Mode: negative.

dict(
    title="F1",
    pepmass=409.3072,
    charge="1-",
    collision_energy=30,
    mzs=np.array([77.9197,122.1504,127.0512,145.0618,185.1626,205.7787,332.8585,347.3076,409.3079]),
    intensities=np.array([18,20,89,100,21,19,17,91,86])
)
Tentatively the lipid FA 18:1 amide of glutamine (C23H42N2O4, [M-H]-). Retention time: 4.7 min.
Fragment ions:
409.3079 = precursor
347.3076 = C22H39N2O-
145.0618 = C5H9N2O3-
127.0512 = C5H7N2O2-

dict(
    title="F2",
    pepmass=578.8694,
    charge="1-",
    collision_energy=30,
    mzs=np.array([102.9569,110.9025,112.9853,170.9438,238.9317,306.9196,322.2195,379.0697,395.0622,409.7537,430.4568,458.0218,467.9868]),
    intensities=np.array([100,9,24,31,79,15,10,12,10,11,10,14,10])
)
Reads as inorganic or metal-containing ion. Retention time: 4.7 min.

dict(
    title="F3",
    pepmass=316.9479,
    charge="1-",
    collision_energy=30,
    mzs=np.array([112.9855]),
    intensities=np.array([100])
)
Reads as inorganic or metal-containing ion. A better scan would help confirm this. Retention time: 4.7 min.

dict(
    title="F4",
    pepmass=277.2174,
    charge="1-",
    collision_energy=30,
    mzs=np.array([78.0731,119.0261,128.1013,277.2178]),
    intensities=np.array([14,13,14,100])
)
Ion formula probably C18H29O2-. Retention time: 4.7 min.

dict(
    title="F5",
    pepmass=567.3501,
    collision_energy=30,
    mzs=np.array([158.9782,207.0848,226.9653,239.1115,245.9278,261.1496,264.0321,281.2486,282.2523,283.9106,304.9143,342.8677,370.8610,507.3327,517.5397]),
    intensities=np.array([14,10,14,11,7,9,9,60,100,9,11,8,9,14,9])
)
Ion formula C27H53NO9P-; adduct and structure open. The selected precursor is its M+1 isotope peak. Retention time: 4.7 min.

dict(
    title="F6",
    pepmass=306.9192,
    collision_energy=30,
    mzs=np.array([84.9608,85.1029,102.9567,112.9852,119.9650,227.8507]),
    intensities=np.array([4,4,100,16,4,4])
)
Reads as inorganic or metal-containing ion. Retention time: 4.7 min.

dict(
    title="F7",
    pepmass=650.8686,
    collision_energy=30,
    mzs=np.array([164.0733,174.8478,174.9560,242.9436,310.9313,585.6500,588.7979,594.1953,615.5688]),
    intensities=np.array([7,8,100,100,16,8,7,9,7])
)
Reads as inorganic or metal-containing ion. A better scan would help confirm this. Retention time: 4.7 min.

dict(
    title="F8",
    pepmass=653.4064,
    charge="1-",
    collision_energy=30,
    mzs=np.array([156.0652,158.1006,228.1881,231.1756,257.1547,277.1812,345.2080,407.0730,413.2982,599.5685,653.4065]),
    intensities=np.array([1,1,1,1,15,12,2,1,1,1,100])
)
Ion C39H57O8-, likely [M-H]- of C39H58O8; structure open. Retention time: 4.7 min.
Candidates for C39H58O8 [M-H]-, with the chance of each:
CC(C)(C)c1cc(C=CC(=O)OCC(CO)(CO)COC(=O)CCc2cc(C(C)(C)C)c(O)c(C(C)(C)C)c2)cc(C(C)(C)C)c1O (in silico): 21%
other: 79%
Fragment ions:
653.4065 = precursor
345.2080 = C21H29O4-
277.1812 = C17H25O3-
257.1547 = C17H21O2-
231.1756 = C16H23O-

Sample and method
Organism or sample type: Helicoverpa armigera
Acquired on: Thermo Fusion Tribrid Orbitrap
This injection: time: mid response (12-24 h); material: whole larvae; medium: artificial diet; method: negative mode; treatment: artificial diet with rCanPI-7 protease inhibitor; sample source: Mid
Dataset: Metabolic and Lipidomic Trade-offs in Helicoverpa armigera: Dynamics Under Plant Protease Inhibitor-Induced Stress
